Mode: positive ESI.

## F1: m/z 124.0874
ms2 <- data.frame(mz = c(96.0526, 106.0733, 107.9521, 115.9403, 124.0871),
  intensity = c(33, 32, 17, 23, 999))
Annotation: Tentative composition C6H10N3+. Observed at 5.6 min.

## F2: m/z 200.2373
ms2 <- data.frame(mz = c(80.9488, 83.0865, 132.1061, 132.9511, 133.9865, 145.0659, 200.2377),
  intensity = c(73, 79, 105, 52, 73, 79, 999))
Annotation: Tentative composition C13H30N+. This scan alone may not settle the call. Observed at 5.6 min.

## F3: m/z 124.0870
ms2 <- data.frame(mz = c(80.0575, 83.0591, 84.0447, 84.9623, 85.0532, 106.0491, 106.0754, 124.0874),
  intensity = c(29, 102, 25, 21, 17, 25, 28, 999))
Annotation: Tentative composition C6H10N3+. This scan alone may not settle the call. Observed at 5.6 min.

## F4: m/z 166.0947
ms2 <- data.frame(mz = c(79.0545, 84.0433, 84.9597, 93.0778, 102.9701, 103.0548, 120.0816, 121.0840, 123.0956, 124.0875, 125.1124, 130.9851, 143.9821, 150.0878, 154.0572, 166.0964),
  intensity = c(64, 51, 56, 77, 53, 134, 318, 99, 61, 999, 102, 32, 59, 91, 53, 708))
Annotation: Formula: undetermined. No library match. Observed at 6.0 min.

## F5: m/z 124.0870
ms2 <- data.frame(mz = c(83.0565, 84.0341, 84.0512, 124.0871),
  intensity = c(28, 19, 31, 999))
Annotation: Ion C6H10N3+, likely [M+H]+ of C6H9N3; structure open. Observed at 5.9 min.

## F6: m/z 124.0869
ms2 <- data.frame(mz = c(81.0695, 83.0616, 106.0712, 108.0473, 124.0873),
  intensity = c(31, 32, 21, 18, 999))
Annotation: Ion formula C6H10N3+; adduct and structure open. Observed at 5.6 min.

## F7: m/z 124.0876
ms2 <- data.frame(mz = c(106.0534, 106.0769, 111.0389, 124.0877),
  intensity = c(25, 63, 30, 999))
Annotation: Tentative composition C6H10N3+. Observed at 5.5 min.

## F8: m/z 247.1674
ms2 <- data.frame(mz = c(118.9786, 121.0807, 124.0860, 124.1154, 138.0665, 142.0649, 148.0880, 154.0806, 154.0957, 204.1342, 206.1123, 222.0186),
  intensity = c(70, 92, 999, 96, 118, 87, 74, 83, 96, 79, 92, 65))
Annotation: Tentative composition C12H19N6+. Another ion of the same compound would help confirm this. Observed at 5.8 min.

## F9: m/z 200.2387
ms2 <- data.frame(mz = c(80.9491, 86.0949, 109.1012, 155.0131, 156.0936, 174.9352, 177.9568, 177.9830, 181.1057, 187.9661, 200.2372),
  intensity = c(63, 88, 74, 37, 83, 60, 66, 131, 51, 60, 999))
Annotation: Tentative composition C13H30N+. This scan alone may not settle the call. Observed at 5.5 min.

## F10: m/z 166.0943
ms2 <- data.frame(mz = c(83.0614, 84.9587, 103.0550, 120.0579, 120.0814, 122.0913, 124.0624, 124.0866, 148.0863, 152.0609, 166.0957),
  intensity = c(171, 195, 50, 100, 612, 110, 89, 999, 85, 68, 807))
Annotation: Fragments with one fitting formula: 124.0866 C6H10N3+, 83.0614 C4H7N2+. Formula: undetermined. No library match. Observed at 5.9 min.

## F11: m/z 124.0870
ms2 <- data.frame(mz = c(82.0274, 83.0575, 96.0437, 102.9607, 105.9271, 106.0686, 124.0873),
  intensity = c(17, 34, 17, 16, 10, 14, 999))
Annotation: Tentative composition C6H10N3+. Observed at 5.8 min.

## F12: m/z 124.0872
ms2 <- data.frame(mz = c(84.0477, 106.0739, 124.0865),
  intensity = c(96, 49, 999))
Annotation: Ion formula C6H10N3+; adduct and structure open. This scan alone may not settle the call. Observed at 5.4 min.

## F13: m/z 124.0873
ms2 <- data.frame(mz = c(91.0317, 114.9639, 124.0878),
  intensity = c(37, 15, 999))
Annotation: Tentative composition C6H10N3+. This scan alone may not settle the call. Observed at 5.5 min.

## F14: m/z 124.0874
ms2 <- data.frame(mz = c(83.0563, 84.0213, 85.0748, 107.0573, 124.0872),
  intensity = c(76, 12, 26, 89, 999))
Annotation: Ion C6H10N3+, likely [M+H]+ of C6H9N3; structure open. Observed at 5.7 min.

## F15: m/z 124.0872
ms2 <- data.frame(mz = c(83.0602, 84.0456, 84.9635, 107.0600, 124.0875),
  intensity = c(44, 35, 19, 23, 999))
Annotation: Losses from the precursor: NH3 to 107.0600. Fragments: 107.0600 C6H7N2+, 83.0602 C4H7N2+. Tentative composition C6H10N3+. Observed at 5.8 min.

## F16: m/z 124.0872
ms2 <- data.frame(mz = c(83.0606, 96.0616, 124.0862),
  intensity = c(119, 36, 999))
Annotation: Ion formula C6H10N3+; adduct and structure open. This scan alone may not settle the call. Observed at 5.7 min.

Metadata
Source: Escherichia coli
MS platform: maXis 4G
Preparation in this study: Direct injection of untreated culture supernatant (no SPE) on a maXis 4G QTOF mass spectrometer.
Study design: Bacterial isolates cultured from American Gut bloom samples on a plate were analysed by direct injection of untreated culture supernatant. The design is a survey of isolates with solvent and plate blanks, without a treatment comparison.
Material: culture supernatant
Extract: untreated, no SPE
Setting: American Gut bloom isolates
Method: direct injection, maXis 4G
Study: AMG Bloom Attack untreated supernatant
Repository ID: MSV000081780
